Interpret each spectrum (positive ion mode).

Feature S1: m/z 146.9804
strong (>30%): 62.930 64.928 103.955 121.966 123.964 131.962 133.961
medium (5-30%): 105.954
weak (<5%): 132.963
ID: Likely inorganic or metal-containing ion. RT 9.9 min.

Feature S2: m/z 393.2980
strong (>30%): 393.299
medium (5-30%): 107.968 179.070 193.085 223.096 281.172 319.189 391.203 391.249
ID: [M+Na]+ of C22H42O4; best candidate, uncertain: Di(2-ethylhexyl) adipate, CCCCC(CC)COC(=O)CCCCC(=O)OCC(CC)CCCC. RT 10.3 min.

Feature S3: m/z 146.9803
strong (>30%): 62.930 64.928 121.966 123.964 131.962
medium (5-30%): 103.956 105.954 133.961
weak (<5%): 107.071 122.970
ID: Likely inorganic or metal-containing ion. RT 10.5 min.

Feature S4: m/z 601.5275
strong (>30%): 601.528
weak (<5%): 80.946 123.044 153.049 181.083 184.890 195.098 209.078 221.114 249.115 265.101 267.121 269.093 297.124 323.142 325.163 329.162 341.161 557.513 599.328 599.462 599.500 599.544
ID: Best ion formula, uncertain: C36H70N2NaO3+. Another ion of the same compound would help confirm this. RT 10.6 min.

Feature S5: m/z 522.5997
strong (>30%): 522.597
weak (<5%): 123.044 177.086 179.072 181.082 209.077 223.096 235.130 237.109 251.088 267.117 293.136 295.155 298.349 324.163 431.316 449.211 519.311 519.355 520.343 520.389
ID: Best ion formula, uncertain: C36H76N+. A better scan would help confirm this. RT 10.7 min.

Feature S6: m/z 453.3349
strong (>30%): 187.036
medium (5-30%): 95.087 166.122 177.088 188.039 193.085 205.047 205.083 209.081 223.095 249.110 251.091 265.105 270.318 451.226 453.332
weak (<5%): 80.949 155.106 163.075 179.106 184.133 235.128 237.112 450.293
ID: Best ion formula, uncertain: C28H46NaO3+. Another ion of the same compound would help confirm this. RT 10.7 min.
Annotated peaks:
- 155.106 C9H15O2+
- 163.075 C10H11O2+
- 177.088 C9H14NaO2+
- 179.106 C11H15O2+
- 187.036 C9H8NaO3+
- 205.083 C10H14NaO3+
- 453.332 precursor

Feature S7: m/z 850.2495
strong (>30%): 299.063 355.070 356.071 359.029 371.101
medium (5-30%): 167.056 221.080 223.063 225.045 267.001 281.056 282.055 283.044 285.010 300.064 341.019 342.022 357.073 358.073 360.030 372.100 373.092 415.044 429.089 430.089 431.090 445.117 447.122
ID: Likely siloxane background ion. RT 10.8 min.

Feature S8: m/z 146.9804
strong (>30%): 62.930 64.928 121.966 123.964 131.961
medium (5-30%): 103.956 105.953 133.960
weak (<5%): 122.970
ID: Likely inorganic or metal-containing ion. RT 11.0 min.

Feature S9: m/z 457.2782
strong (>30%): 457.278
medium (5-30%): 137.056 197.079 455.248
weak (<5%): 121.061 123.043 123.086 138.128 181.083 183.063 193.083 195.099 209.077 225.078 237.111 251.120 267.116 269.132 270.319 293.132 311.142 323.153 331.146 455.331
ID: Best ion formula, uncertain: C22H42NaO8+. A better scan would help confirm this. RT 11.1 min.

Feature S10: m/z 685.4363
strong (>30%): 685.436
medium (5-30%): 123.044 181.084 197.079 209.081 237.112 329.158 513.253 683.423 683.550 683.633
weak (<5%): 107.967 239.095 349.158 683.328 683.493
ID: Best ion formula, uncertain: C42H63NaO4P+. Another ion of the same compound would help confirm this. RT 11.2 min.

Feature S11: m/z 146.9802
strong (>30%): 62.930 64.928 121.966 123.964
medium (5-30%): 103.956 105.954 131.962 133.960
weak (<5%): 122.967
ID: Likely inorganic or metal-containing ion. RT 11.5 min.

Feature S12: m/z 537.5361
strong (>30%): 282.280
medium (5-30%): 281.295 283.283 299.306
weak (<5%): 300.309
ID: [M+H]+ of C34H68N2O2; a weak lead is N-[2-(hexadecanoylamino)ethyl]hexadecanamide, CCCCCCCCCCCCCCCC(=O)NCCNC(=O)CCCCCCCCCCCCCCC or something close to it. Likely class: Fatty Acyls. RT 11.6 min.
Possible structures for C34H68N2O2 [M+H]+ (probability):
- N-[2-(hexadecanoylamino)ethyl]hexadecanamide, CCCCCCCCCCCCCCCC(=O)NCCNC(=O)CCCCCCCCCCCCCCC, p=68%
- other, p=32%
Annotated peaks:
- 281.295 C18H37N2+
- 282.280 C18H36NO+
- 299.306 C18H39N2O+

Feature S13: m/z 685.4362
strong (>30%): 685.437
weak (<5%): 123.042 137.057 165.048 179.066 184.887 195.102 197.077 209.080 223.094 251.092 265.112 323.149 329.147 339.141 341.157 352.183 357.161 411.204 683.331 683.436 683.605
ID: Ion formula C42H63NaO4P+; adduct and structure open. Another ion of the same compound would help confirm this. RT 11.8 min.

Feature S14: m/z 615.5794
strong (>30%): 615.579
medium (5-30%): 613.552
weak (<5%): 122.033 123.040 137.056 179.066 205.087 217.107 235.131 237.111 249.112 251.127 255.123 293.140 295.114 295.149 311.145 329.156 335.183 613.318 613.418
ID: Ion formula C38H76N2NaO2+; adduct and structure open. Another ion of the same compound would help confirm this. RT 11.9 min.

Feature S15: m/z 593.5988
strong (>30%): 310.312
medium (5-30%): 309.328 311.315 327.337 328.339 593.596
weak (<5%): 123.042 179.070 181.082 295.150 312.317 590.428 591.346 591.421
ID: Best ion formula, uncertain: C38H77N2O2+. This spectrum alone may not be enough to confirm it. RT 11.9 min.
Possible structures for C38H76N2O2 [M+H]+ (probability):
- CCCCCCCCCCCCCCCCCC(=O)NCCNC(=O)CCCCCCCCCCCCCCCCC, p=41%
- other, p=59%
Annotated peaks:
- 309.328 C20H41N2+
- 310.312 C20H40NO+
- 327.337 C20H43N2O+
- 593.596 precursor

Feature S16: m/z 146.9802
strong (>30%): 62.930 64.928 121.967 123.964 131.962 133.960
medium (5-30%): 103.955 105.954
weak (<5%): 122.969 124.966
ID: Likely inorganic or metal-containing ion. RT 12.1 min.

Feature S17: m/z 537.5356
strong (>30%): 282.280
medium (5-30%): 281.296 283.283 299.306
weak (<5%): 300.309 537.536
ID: [M+H]+ of C34H68N2O2; a weak lead is N-[2-(hexadecanoylamino)ethyl]hexadecanamide, CCCCCCCCCCCCCCCC(=O)NCCNC(=O)CCCCCCCCCCCCCCC or something close to it. Likely class: Fatty Acyls. RT 12.1 min.
Possible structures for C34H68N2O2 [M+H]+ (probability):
- N-[2-(hexadecanoylamino)ethyl]hexadecanamide, CCCCCCCCCCCCCCCC(=O)NCCNC(=O)CCCCCCCCCCCCCCC, p=68%
- other, p=32%
Annotated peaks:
- 281.296 C18H37N2+
- 282.280 C18H36NO+
- 299.306 C18H39N2O+
- 537.536 precursor

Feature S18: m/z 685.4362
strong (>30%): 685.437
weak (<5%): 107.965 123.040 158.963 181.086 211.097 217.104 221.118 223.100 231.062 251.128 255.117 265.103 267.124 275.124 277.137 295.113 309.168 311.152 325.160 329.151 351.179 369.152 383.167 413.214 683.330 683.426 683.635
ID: Likely siloxane background ion. A better scan would help confirm this. RT 12.5 min.

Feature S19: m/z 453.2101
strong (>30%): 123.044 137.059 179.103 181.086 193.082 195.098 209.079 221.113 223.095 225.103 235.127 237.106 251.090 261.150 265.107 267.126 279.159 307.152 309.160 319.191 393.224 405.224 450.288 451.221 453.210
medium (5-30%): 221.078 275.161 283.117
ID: Best ion formula, uncertain: C21H34NaO9+. RT 12.5 min.
Annotated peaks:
- 123.044 C7H7O2+
- 137.059 C8H9O2+
- 179.103 C9H16NaO2+
- 181.086 C10H13O3+
- 209.079 C9H14NaO4+
- 221.078 C10H14NaO4+
- 223.095 C10H16NaO4+
- 251.090 C11H16NaO5+
- 261.150 C16H21O3+ loss of C5H13NaO6
- 265.107 C14H17O5+ loss of C7H17NaO4
- 275.161 C15H24NaO3+ loss of C6H10O6
- 279.159 C16H23O4+ loss of C5H11NaO5
- 283.117 C14H19O6+ loss of C7H15NaO3
- 307.152 C15H24NaO5+ loss of C6H10O4
- 319.191 C19H27O4+ loss of C2H7NaO5
- 453.210 precursor

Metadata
MS platform: maXis
Sample: blank injection
Study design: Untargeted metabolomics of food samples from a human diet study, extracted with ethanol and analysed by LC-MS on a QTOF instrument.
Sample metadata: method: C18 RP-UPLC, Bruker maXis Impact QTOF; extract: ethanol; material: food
Study: ONR - Human Diet - QTOF
